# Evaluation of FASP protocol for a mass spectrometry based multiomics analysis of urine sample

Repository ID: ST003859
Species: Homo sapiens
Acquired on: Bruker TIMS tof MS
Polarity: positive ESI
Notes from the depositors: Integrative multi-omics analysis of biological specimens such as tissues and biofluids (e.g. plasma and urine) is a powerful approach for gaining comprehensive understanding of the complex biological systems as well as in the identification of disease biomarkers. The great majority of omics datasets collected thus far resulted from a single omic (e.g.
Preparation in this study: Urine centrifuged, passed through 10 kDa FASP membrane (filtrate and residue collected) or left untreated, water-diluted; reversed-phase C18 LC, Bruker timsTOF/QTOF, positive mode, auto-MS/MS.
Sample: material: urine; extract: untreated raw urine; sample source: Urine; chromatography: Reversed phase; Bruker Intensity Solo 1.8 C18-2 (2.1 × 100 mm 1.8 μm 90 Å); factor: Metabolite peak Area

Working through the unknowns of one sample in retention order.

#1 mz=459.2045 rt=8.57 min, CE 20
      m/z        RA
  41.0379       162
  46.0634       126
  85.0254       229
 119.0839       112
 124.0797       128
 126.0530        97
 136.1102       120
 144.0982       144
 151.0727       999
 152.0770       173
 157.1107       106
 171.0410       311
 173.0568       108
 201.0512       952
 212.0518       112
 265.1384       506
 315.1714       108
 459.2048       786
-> Ion formula probably C21H32NO10+. The selected precursor is its M+1 isotope peak.

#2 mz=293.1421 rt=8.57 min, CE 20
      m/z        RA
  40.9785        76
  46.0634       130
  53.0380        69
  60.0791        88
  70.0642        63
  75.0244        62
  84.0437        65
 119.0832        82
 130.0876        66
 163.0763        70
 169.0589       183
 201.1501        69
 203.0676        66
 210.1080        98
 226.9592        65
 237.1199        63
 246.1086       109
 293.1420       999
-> C13H22N2NaO4+; most likely C13H22N2O4 as [M+Na]+. No structure assigned. This ion alone may not settle the call.
Peaks:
  46.0634 C2H8N+
  53.0380 C4H5+
  60.0791 C3H10N+
  70.0642 C4H8N+
  84.0437 C4H6NO+
  163.0763 C10H11O2+
  203.0676 C10H12NaO3+ (C3H10N2O lost)
  210.1080 C9H17NNaO3+ (C4H5NO lost)
  246.1086 C12H17NNaO3+ (CH5NO lost)

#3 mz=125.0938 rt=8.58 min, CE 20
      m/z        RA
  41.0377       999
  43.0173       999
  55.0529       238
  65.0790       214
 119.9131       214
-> Ion formula probably C8H13O+. This scan alone may not settle the call.
Peaks:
  41.0377 C3H5+ (C5H8O lost)
  43.0173 C2H3O+ (C6H10 lost)
  55.0529 C4H7+ (C4H6O lost)

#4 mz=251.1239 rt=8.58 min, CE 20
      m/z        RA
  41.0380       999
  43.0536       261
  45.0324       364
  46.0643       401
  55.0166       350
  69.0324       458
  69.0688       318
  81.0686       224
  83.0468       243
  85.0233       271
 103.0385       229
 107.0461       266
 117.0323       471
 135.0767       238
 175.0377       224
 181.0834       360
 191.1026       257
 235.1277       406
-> Composition C14H19O4+; not identified further. This scan alone may not settle the call.
Peaks:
  41.0380 C3H5+
  43.0536 C3H7+
  45.0324 C2H5O+
  55.0166 C3H3O+
  69.0324 C4H5O+
  69.0688 C5H9+
  81.0686 C6H9+
  103.0385 C4H7O3+
  117.0323 C8H5O+
  181.0834 C10H13O3+ (C4H6O lost)

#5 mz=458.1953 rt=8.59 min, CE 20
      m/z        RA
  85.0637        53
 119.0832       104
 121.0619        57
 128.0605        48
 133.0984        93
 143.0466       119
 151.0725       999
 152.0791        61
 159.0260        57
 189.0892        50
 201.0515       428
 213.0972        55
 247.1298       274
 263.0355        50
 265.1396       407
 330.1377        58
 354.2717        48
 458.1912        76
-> C21H32NO10+; most likely C21H28O10 as [M+NH4]+. No structure assigned. This scan alone may not settle the call.
Peaks:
  85.0637 C5H9O+
  119.0832 C9H11+
  143.0466 C10H7O+
  189.0892 C12H13O2+
  201.0515 C12H9O3+
  213.0972 C7H17O7+
  247.1298 C15H19O3+
  263.0355 C9H11O9+
  265.1396 C15H21O4+
  330.1377 C11H24NO10+

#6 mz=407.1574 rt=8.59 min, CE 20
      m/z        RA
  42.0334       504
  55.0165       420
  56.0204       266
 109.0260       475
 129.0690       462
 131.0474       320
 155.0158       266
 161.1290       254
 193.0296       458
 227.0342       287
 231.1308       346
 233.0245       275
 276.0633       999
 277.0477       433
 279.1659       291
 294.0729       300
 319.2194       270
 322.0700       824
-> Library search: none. Tentative formulas, best first: C23H23N2O5+ 0.20. Small ions: 55.0165 C3H3O+, 42.0334 C2H4N+.

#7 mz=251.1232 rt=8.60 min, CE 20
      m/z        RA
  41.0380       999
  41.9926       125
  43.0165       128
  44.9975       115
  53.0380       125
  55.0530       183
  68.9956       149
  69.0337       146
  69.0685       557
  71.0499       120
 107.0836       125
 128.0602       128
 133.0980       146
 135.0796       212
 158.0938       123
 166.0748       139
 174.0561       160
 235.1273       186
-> Ion formula probably C14H19O4+. This scan alone may not settle the call.
Peaks:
  41.0380 C3H5+
  43.0165 C2H3O+
  44.9975 CHO2+
  53.0380 C4H5+
  55.0530 C4H7+
  68.9956 C3HO2+
  69.0337 C4H5O+
  69.0685 C5H9+
  71.0499 C4H7O+
  107.0836 C8H11+
  135.0796 C9H11O+

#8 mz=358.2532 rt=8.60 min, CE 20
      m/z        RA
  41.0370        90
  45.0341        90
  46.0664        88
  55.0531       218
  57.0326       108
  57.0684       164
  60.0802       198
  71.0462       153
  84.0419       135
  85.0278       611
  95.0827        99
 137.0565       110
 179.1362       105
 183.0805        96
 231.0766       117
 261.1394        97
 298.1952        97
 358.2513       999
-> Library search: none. No formula scored well. Small ions: 60.0802 C3H10N+, 57.0684 C4H9+, 57.0326 C3H5O+, 55.0531 C4H7+, 46.0664 C2H8N+, 45.0341 C2H5O+, 41.0370 C3H5+.

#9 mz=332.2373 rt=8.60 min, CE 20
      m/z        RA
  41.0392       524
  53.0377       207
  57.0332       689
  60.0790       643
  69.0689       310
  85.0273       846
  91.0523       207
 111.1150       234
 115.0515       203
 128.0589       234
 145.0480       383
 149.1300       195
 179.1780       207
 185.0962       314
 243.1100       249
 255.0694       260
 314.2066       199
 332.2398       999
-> Ion formula probably C17H34NO5+. This scan alone may not settle the call.
Peaks:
  41.0392 C3H5+
  53.0377 C4H5+
  57.0332 C3H5O+
  60.0790 C3H10N+
  69.0689 C5H9+
  85.0273 C4H5O2+
  91.0523 C7H7+
  111.1150 C8H15+
  145.0480 C6H9O4+
  149.1300 C11H17+
  179.1780 C13H23+
  332.2398 C17H34NO5+ (precursor)

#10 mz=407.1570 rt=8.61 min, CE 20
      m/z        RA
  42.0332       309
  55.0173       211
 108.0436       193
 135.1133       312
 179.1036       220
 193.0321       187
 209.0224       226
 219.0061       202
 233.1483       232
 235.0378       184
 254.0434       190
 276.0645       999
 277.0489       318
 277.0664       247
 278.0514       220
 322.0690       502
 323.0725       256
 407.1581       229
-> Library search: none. No formula scored well. Small ions: 55.0173 C3H3O+, 42.0332 C2H4N+.

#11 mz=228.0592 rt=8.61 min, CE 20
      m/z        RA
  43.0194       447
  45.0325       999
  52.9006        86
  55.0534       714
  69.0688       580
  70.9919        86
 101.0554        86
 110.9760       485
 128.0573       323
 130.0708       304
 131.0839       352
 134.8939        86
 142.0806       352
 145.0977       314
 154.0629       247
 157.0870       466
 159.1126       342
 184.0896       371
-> C11H11NNaO3+; most likely C11H11NO3 as [M+Na]+. No structure assigned. This ion alone may not settle the call.
Peaks:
  43.0194 C2H3O+
  45.0325 C2H5O+
  55.0534 C4H7+
  69.0688 C5H9+
  131.0839 C10H11+ (CNNaO3 lost)
  154.0629 C9H9NNa+ (C2H2O3 lost)

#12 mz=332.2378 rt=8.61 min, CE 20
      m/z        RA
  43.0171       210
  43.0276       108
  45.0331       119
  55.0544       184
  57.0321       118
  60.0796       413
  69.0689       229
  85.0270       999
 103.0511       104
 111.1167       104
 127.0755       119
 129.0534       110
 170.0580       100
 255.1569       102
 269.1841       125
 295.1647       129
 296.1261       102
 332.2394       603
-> Ion formula probably C17H34NO5+. This scan alone may not settle the call.
Peaks:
  43.0171 C2H3O+
  45.0331 C2H5O+
  55.0544 C4H7+
  57.0321 C3H5O+
  60.0796 C3H10N+
  69.0689 C5H9+
  85.0270 C4H5O2+
  111.1167 C8H15+
  127.0755 C7H11O2+
  129.0534 C6H9O3+
  255.1569 C14H23O4+ (C3H11NO lost)
  332.2394 C17H34NO5+ (precursor)

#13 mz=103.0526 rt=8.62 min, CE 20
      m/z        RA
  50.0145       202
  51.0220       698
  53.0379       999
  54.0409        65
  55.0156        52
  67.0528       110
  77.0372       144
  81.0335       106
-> Ion formula probably C8H7+.
Peaks:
  51.0220 C4H3+ (C4H4 lost)
  53.0379 C4H5+ (C4H2 lost)
  77.0372 C6H5+ (C2H2 lost)

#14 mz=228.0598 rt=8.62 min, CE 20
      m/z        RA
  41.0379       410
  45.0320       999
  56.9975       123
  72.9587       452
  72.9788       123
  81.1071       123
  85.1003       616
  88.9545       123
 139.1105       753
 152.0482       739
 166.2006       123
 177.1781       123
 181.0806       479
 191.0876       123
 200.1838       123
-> Composition C11H11NNaO3+; not identified further. This ion alone may not settle the call. Much of the strong signal is not assigned to this ion.

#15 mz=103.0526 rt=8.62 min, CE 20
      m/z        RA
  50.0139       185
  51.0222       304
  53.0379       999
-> Ion formula probably C8H7+.
Peaks:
  51.0222 C4H3+ (C4H4 lost)
  53.0379 C4H5+ (C4H2 lost)
